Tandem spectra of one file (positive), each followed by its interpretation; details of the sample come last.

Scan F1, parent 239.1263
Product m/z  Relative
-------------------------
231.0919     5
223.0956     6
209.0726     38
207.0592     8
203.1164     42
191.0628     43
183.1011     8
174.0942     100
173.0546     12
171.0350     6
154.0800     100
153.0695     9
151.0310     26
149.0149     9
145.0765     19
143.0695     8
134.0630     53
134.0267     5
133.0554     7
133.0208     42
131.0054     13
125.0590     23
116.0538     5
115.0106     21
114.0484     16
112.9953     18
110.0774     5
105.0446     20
Unassigned. Observed at 4.8 min.

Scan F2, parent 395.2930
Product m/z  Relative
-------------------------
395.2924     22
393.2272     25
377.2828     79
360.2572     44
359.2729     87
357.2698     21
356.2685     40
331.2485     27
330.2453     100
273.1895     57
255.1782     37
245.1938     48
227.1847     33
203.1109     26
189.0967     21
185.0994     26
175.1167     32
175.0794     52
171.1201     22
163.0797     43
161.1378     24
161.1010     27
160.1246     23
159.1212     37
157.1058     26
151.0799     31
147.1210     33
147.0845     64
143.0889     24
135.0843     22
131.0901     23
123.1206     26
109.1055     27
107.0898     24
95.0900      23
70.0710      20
The ion is C22H39N2O4+. This scan alone may not settle the call. Much of the strong signal is not assigned to this ion. Observed at 5.0 min.

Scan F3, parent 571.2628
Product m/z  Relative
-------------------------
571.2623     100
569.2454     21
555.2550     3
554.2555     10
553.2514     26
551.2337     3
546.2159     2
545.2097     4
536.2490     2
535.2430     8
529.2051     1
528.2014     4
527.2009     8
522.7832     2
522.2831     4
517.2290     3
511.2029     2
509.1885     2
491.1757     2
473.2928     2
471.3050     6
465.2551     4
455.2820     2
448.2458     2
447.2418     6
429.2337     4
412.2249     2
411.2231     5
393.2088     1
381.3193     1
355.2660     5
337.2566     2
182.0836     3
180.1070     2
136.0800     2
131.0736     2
Mass differences fit H2O to 553.2514, 2 H2O to 535.2430, 3 H2O to 517.2290. Ranked ion formulas (unconfirmed): C29H39N4O6S+ (score 0.08, explains 76%). Observed at 5.0 min.

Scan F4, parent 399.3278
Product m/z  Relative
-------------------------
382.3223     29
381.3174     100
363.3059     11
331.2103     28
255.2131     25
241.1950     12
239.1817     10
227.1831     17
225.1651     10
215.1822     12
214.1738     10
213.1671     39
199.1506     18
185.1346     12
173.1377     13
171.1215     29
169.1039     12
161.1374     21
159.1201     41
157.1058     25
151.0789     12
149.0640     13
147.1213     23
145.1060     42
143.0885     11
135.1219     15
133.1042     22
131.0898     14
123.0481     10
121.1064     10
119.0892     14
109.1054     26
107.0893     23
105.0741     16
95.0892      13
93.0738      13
The ion is C27H43O2+. This scan alone may not settle the call. Much of the strong signal is not assigned to this ion. Observed at 4.9 min.

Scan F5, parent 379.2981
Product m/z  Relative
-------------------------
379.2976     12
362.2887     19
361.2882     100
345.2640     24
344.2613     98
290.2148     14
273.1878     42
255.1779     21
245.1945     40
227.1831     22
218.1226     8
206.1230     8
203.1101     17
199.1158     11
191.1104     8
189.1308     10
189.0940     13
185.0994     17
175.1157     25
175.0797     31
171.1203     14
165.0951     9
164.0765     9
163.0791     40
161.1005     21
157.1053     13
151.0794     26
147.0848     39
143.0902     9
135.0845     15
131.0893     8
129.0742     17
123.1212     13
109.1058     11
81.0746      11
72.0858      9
Ion formula probably C22H39N2O3+. This scan alone may not settle the call. Much of the strong signal is not assigned to this ion. Observed at 5.0 min.

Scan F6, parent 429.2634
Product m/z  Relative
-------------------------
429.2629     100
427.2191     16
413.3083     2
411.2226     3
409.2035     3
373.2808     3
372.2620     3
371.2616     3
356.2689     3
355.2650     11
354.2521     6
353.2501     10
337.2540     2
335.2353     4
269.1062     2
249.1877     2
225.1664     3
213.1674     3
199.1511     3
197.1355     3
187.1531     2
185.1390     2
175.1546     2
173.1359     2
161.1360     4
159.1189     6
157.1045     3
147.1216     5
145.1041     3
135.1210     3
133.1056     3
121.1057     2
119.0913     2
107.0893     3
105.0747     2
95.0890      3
Likely formula C24H38O5 ([M+Na]+, ion C24H38NaO5+). Observed at 5.1 min.

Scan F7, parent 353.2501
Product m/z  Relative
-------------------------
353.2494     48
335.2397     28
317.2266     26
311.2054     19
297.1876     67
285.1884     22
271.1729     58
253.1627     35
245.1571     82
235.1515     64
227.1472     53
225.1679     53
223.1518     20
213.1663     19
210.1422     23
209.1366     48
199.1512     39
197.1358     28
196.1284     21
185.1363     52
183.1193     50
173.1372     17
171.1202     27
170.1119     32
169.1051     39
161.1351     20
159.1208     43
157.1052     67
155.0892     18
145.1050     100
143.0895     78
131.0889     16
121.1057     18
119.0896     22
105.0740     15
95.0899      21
Ion formula probably C24H33O2+. This scan alone may not settle the call. Much of the strong signal is not assigned to this ion. Observed at 5.1 min.

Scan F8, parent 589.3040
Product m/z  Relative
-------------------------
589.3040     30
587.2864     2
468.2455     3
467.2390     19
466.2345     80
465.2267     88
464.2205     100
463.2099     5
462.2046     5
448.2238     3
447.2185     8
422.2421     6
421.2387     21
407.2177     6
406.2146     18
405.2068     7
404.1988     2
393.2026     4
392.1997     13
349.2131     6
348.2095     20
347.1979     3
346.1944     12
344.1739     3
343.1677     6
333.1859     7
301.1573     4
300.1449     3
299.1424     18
Likely formula C33H40N4O6 ([M+H]+, ion C33H41N4O6+). Class: Tetrapyrroles and derivatives. Observed at 4.9 min.
Possible structures for C33H40N4O6 [M+H]+ (probability): 0.13 CC=C1C(=CC2=NC(=Cc3[nH]c(CC4NC(=O)C(CC)=C4C)c(C)c3CCC(=O)O)C(CCC(=O)O)=C2C)NC(=O)C1C (in silico) | 0.87 something else
Assigned peaks: 589.3040 C33H41N4O6+ precursor | 466.2345 C26H32N3O5+ | 465.2267 C26H31N3O5+• | 464.2205 C26H30N3O5+ | 462.2046 C26H28N3O5+ | 447.2185 C28H31O5+ | 406.2146 C24H28N3O3+ | 392.1997 C23H26N3O3+ | 348.2095 C22H26N3O+ | 346.1944 C22H24N3O+ | 343.1677 C19H23N2O4+ | 333.1859 C23H25O2+ | 301.1573 C17H21N2O3+ | 299.1424 C17H19N2O3+

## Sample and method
Sample origin: Mus musculus
Mass spectrometer: impact
Study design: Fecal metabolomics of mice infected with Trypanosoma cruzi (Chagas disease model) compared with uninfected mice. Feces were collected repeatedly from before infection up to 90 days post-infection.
Sample metadata: method: LC-MS C18 positive ESI, maXis Impact; treatment: Trypanosoma cruzi infection (CL+Luc); health: Chagas disease (infected); latitude and longitude as deposited: 32.84 N, 117.26 W; material: feces; infection phase: post; time: day 35 post-infection; extract: 50% methanol
MassIVE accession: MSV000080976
